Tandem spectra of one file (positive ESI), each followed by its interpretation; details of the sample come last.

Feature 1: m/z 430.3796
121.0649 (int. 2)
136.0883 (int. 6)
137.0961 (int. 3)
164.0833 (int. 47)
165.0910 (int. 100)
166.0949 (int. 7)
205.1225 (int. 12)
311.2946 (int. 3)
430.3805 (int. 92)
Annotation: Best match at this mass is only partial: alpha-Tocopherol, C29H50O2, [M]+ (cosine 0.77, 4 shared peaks). No confident formula. Eluted at 12.3 min.

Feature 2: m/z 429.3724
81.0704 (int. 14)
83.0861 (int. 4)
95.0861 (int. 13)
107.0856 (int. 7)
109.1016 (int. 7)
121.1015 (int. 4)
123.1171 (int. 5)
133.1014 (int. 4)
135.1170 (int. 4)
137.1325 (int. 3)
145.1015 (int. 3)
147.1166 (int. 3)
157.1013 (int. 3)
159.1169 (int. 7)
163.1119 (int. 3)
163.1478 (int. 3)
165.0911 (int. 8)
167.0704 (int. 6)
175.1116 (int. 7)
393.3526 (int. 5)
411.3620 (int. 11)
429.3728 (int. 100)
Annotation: Tentatively CCC(CCC(C)C1CCC2C3C(=O)C=C4CC(O)CCC4(C)C3CCC12C)C(C)C or a related isomer (C29H48O2, [M+H]+). Eluted at 12.7 min.
Possible structures for C29H48O2 [M+H]+ (probability): CCC(CCC(C)C1CCC2C3C(=O)C=C4CC(O)CCC4(C)C3CCC12C)C(C)C (0.36) | Stigmastane-3,6-dione, CCC(CCC(C)C1CCC2C3CC(=O)C4CC(=O)CCC4(C)C3CCC12C)C(C)C (0.05) | CCC(CCC(C)C1CCC2C3C(C=O)=C4CC(O)CCC4(C)C3CCC12C)C(C)C (0.05) | CCC(CCC(C)C1CCC2C3C(=O)C(=O)C4CCCCC4(C)C3CCC12C)C(C)C (0.04) | CC(C)C(CCO)CCC(C)C1CCC2C3C(=O)C=C4CCCCC4(C)C3CCC12C (0.03) | something else (0.47)
Assigned peaks: 81.0704 = C6H9+ | 83.0861 = C6H11+ | 95.0861 = C7H11+ | 107.0856 = C8H11+ | 109.1016 = C8H13+ | 123.1171 = C9H15+ | 133.1014 = C10H13+ | 135.1170 = C10H15+ | 137.1325 = C10H17+ | 145.1015 = C11H13+ | 147.1166 = C11H15+ | 157.1013 = C12H13+ | 159.1169 = C12H15+ | 163.1119 = C11H15O+ | 163.1478 = C12H19+ | 165.0911 = C10H13O2+ | 175.1116 = C12H15O+ | 393.3526 = C29H45+ (2 H2O lost) | 411.3620 = C29H47O+ (H2O lost) | 429.3728 = precursor

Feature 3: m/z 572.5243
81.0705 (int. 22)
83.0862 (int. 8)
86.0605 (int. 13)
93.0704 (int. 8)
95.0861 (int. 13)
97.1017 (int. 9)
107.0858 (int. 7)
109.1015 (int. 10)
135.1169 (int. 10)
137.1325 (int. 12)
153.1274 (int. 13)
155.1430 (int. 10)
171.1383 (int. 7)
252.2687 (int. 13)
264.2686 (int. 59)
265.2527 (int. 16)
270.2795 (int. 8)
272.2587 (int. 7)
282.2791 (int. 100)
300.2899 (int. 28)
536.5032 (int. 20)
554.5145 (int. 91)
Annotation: Tentatively the lipid Cer 34:0;O4 (C34H69NO5, [M+H]+). Eluted at 11.8 min.
Assigned peaks: 81.0705 = C6H9+ | 83.0862 = C6H11+ | 86.0605 = C4H8NO+ | 93.0704 = C7H9+ | 95.0861 = C7H11+ | 97.1017 = C7H13+ | 107.0858 = C8H11+ | 109.1015 = C8H13+ | 135.1169 = C10H15+ | 137.1325 = C10H17+ | 153.1274 = C10H17O+ | 155.1430 = C10H19O+ | 171.1383 = C10H19O2+ | 252.2687 = C17H34N+ | 264.2686 = C18H34N+ | 265.2527 = C18H33O+ | 270.2795 = C17H36NO+ | 272.2587 = C16H34NO2+ | 282.2791 = C18H36NO+ | 300.2899 = C18H38NO2+ | 536.5032 = C34H66NO3+ (2 H2O lost) | 554.5145 = C34H68NO4+ (H2O lost)

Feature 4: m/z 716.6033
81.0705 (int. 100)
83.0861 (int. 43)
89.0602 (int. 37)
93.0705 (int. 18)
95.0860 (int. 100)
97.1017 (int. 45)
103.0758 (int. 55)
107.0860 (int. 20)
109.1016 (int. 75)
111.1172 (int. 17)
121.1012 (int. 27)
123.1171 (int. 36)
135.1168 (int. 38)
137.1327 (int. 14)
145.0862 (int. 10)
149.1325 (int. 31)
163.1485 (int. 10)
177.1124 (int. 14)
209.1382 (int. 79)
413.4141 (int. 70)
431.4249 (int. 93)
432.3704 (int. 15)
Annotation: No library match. Formula candidates: C41H82NO8+ (86% of fragment height). Top candidate: [M+H]+ of C41H81NO8. If C41H82NO8+: fragments: 432.3704 C24H50NO5+, 209.1382 C9H21O5+, 163.1485 C12H19+, 149.1325 C11H17+, 145.0862 C7H13O3+, 137.1327 C10H17+, 135.1168 C10H15+, 123.1171 C9H15+, 111.1172 C8H15+, 109.1016 C8H13+, 107.0860 C8H11+, 103.0758 C5H11O2+, 97.1017 C7H13+, 95.0860 C7H11+, 93.0705 C7H9+, 83.0861 C6H11+, 81.0705 C6H9+. Eluted at 12.9 min.

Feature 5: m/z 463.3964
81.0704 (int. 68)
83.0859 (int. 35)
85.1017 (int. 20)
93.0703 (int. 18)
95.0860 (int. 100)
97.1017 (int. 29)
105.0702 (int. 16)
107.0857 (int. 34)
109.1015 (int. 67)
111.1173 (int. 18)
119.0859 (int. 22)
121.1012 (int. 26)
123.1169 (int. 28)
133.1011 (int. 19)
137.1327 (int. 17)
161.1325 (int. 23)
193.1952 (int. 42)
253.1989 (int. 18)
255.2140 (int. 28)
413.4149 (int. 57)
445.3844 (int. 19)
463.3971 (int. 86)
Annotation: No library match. Formula candidates: C30H55OS+ (96% of fragment height). If C30H55OS+: fragment formulas: 413.4149 C30H53+, 255.2140 C16H31S+, 253.1989 C16H29S+, 193.1952 C14H25+, 161.1325 C12H17+, 137.1327 C10H17+, 133.1011 C10H13+, 123.1169 C9H15+, 119.0859 C9H11+, 111.1173 C8H15+, 109.1015 C8H13+, 107.0857 C8H11+, 105.0702 C8H9+, 97.1017 C7H13+, 95.0860 C7H11+, 93.0703 C7H9+, 85.1017 C6H13+, 83.0859 C6H11+, 81.0704 C6H9+. Eluted at 13.1 min.

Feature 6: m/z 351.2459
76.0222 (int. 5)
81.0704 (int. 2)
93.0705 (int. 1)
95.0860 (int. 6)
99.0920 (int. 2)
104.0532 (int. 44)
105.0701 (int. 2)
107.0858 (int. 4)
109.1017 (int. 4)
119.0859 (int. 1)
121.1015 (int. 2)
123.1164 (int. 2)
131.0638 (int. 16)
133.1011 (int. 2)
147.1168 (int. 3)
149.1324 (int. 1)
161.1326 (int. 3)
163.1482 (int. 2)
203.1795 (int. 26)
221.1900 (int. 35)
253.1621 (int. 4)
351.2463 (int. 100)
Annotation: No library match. Formula candidates: C20H35N2OS+ (92% of fragment height). Top candidate: [M+H]+ of C20H34N2OS. If C20H35N2OS+: fragment formulas: 253.1621 C15H25OS+, 221.1900 C15H25O+, 203.1795 C15H23+, 161.1326 C12H17+, 147.1168 C11H15+, 131.0638 C5H11N2S+, 123.1164 C9H15+, 109.1017 C8H13+, 107.0858 C8H11+, 104.0532 C4H10NS+, 99.0920 C5H11N2+, 95.0860 C7H11+, 81.0704 C6H9+, 76.0222 C2H6NS+. Eluted at 12.2 min.

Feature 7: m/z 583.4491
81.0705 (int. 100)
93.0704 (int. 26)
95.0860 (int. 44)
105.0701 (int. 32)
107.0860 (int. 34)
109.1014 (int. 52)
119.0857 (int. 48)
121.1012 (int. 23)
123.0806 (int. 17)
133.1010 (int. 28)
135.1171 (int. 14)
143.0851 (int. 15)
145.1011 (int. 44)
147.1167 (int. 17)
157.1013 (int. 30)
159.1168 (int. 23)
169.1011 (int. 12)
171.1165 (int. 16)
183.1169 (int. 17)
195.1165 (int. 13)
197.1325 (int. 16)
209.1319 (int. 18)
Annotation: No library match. Formula candidates: C41H59O2+ (89% of fragment height). By mass alone: 169.1011 C13H13+, 159.1168 C12H15+, 157.1013 C12H13+, 147.1167 C11H15+, 145.1011 C11H13+, 135.1171 C10H15+, 133.1010 C10H13+, 123.0806 C8H11O+, 119.0857 C9H11+, 109.1014 C8H13+, 107.0860 C8H11+, 105.0701 C8H9+, 95.0860 C7H11+, 93.0704 C7H9+, 81.0705 C6H9+. Eluted at 12.1 min.

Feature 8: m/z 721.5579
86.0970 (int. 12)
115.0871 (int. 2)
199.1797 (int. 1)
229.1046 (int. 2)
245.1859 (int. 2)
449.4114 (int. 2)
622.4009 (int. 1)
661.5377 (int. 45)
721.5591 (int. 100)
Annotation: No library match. No confident formula. Precursor loses C2H4O2 to 661.5377. By mass alone: 86.0970 C5H12N+. Commonly read as 86.0970 (leucine or isoleucine immonium), though other structures fit. Eluted at 12.9 min.

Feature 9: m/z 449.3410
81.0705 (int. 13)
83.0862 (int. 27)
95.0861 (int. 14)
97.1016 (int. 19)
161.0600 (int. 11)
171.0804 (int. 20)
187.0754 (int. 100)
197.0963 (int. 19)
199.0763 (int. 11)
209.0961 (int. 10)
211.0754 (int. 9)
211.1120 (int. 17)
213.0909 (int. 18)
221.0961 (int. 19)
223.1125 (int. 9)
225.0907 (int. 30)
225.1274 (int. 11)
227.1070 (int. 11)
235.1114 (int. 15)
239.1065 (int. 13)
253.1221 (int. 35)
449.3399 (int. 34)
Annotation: Ion C31H45O2+, likely [M+H]+ of C31H44O2; structure open. Eluted at 12.7 min.
Possible structures (probability): CC(=CCC1=C(C)C(=O)c2ccccc2C1=O)CCC=C(C)CCCC(C)CCCC(C)C as [M+H]+ (0.30) | CC1=C(C=CC(C)(O)CCCC(C)CCCC(C)CCCC(C)C)C(=O)c2ccccc2C1=O as [M+H-H2O]+ (0.04) | something else (0.66)
Assigned peaks: 81.0705 = C6H9+ | 83.0862 = C6H11+ | 95.0861 = C7H11+ | 97.1016 = C7H13+ | 161.0600 = C10H9O2+ | 171.0804 = C12H11O+ | 187.0754 = C12H11O2+ | 197.0963 = C14H13O+ | 199.0763 = C13H11O2+ | 209.0961 = C15H13O+ | 211.0754 = C14H11O2+ | 211.1120 = C15H15O+ | 213.0909 = C14H13O2+ | 221.0961 = C16H13O+ | 223.1125 = C16H15O+ | 225.0907 = C15H13O2+ | 225.1274 = C16H17O+ | 227.1070 = C15H15O2+ | 235.1114 = C17H15O+ | 239.1065 = C16H15O2+ | 253.1221 = C17H17O2+ | 449.3399 = precursor

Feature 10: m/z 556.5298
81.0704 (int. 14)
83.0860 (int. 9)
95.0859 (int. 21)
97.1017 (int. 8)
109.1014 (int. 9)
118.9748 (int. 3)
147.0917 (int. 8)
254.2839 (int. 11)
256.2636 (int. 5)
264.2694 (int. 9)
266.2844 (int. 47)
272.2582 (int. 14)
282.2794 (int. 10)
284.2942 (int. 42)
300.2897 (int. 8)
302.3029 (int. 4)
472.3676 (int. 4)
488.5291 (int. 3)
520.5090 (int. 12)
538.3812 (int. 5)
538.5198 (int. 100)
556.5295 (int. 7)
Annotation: Likely the lipid Cer 34:0;O3 (C34H69NO4, [M+H]+). Eluted at 12.7 min.
Assigned peaks: 81.0704 = C6H9+ | 83.0860 = C6H11+ | 95.0859 = C7H11+ | 97.1017 = C7H13+ | 109.1014 = C8H13+ | 254.2839 = C17H36N+ | 256.2636 = C16H34NO+ | 264.2694 = C18H34N+ | 266.2844 = C18H36N+ | 272.2582 = C16H34NO2+ | 282.2794 = C18H36NO+ | 300.2897 = C18H38NO2+ | 520.5090 = C34H66NO2+ (2 H2O lost) | 538.5198 = C34H68NO3+ (H2O lost) | 556.5295 = precursor

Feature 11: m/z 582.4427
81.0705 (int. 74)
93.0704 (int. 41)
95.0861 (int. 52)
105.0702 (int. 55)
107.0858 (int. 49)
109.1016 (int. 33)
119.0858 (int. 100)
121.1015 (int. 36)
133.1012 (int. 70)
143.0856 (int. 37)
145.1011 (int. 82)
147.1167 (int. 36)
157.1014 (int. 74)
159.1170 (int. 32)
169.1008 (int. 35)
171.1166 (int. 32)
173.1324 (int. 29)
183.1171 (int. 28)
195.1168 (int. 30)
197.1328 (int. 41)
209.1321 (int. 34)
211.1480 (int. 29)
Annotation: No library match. No confident formula. By mass alone: 173.1324 C13H17+, 159.1170 C12H15+, 157.1014 C12H13+, 147.1167 C11H15+, 145.1011 C11H13+, 143.0856 C11H11+, 133.1012 C10H13+, 119.0858 C9H11+, 109.1016 C8H13+, 107.0858 C8H11+, 105.0702 C8H9+, 95.0861 C7H11+, 93.0704 C7H9+, 81.0705 C6H9+. Eluted at 12.4 min.

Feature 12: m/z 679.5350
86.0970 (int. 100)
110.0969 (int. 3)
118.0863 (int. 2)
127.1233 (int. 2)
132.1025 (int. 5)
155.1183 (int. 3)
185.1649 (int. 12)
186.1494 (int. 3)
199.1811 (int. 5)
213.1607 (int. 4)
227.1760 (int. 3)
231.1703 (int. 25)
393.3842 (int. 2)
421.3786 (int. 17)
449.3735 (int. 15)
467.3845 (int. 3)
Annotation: Tentative composition C38H71N4O6+. Eluted at 11.9 min.
Assigned peaks: 86.0970 = C5H12N+ | 132.1025 = C6H14NO2+ | 185.1649 = C10H21N2O+ | 199.1811 = C11H23N2O+ | 231.1703 = C11H23N2O3+ | 421.3786 = C26H49N2O2+ | 449.3735 = C27H49N2O3+

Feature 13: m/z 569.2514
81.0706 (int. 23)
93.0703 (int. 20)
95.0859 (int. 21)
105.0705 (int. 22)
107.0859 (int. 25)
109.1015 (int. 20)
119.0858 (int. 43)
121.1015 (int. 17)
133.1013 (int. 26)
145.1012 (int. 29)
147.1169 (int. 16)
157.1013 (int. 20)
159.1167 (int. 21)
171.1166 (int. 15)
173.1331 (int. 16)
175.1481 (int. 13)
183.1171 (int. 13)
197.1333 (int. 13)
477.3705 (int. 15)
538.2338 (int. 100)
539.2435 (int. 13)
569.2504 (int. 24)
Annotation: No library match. No confident formula. Precursor loses CH2O to 539.2435. By mass alone: 173.1331 C13H17+, 159.1167 C12H15+, 157.1013 C12H13+, 147.1169 C11H15+, 145.1012 C11H13+, 133.1013 C10H13+, 119.0858 C9H11+, 109.1015 C8H13+, 107.0859 C8H11+, 105.0705 C8H9+, 95.0859 C7H11+, 93.0703 C7H9+. Eluted at 11.9 min.

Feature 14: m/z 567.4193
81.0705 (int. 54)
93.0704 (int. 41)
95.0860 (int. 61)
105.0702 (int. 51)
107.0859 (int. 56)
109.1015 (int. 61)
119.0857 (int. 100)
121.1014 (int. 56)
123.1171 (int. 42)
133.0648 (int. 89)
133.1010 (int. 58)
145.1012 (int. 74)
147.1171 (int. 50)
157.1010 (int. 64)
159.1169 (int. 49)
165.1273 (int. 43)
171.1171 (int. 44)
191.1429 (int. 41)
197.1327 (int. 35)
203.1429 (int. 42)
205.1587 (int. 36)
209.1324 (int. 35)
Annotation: Tentatively 4'-hydroxyechinenone, CC(C=CC=C(C)C=CC1=C(C)C(=O)CCC1(C)C)=CC=CC=C(C)C=CC=C(C)C=CC1=C(C)C(O)CCC1(C)C or a related isomer (C40H54O2, [M+H]+). Likely class: Prenol lipids. Eluted at 12.9 min.
Possible structures for C40H54O2 [M+H]+ (probability): 3'-Hydroxyechinenone, CC(C=CC=C(C)C=CC1=C(C)CC(O)CC1(C)C)=CC=CC=C(C)C=CC=C(C)C=CC1=C(C)C(=O)CCC1(C)C (0.17) | 4'-hydroxyechinenone, CC(C=CC=C(C)C=CC1=C(C)C(=O)CCC1(C)C)=CC=CC=C(C)C=CC=C(C)C=CC1=C(C)C(O)CCC1(C)C (0.10) | CC(C=CC=C(C)C=CC1=C(C)C(=O)CCC1(C)C)=CC=CC=C(C)C=CC=C(C)C=CC1=C(C)CCC(O)C1(C)C (0.04) | something else (0.69)
Assigned peaks: 81.0705 = C6H9+ | 93.0704 = C7H9+ | 95.0860 = C7H11+ | 105.0702 = C8H9+ | 107.0859 = C8H11+ | 109.1015 = C8H13+ | 119.0857 = C9H11+ | 123.1171 = C9H15+ | 133.0648 = C9H9O+ | 133.1010 = C10H13+ | 145.1012 = C11H13+ | 147.1171 = C11H15+ | 157.1010 = C12H13+ | 159.1169 = C12H15+ | 165.1273 = C11H17O+ | 171.1171 = C13H15+ | 191.1429 = C13H19O+ | 197.1327 = C15H17+ | 203.1429 = C14H19O+ | 205.1587 = C14H21O+ | 209.1324 = C16H17+

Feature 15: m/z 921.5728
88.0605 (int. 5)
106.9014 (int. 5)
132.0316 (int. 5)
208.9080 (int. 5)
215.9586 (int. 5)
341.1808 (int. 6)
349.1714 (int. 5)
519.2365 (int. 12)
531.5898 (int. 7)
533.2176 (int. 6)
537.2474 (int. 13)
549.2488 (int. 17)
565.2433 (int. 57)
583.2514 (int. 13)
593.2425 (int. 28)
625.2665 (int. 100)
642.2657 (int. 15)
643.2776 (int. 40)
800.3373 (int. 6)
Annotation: Tentative composition C55H77N4O8+. Eluted at 11.7 min.
Assigned peaks: 349.1714 = C25H21N2+ | 519.2365 = C29H33N3O6+• | 533.2176 = C31H33O8+ | 537.2474 = C29H35N3O7+• | 549.2488 = C32H37O8+ | 565.2433 = C30H35N3O8+• | 593.2425 = C36H35NO7+• | 625.2665 = C35H37N4O7+ | 643.2776 = C35H39N4O8+

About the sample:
Source given for the study: environmental samples
MS platform: Q Exactive
Preparation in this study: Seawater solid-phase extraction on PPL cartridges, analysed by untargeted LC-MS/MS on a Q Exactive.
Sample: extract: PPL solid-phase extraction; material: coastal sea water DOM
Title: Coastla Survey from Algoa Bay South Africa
